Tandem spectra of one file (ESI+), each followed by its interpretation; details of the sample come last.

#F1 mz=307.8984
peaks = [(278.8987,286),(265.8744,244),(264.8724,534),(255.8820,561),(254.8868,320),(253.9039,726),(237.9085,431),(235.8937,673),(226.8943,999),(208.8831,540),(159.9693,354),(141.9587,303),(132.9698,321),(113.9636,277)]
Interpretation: Reads as inorganic or metal-containing ion. It comes off at 12.3 min.

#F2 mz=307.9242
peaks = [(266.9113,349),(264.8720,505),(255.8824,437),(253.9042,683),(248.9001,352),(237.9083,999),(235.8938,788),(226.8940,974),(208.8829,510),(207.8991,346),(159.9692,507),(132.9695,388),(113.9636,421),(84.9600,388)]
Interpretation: Reads as inorganic or metal-containing ion. It comes off at 12.4 min.

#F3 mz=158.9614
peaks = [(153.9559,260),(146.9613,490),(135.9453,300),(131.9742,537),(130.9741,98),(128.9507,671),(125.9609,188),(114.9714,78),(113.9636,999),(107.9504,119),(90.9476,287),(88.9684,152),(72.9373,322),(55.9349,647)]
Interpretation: Reads as inorganic or metal-containing ion. It comes off at 12.4 min.

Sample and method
Instrument: Q Exactive
Method: C18 RP-UHPLC, positive mode, Q Exactive
Run type: blank
Study: IIN - Seed Urine Data
Keywords: Urine, Diabetes, Human
Accession: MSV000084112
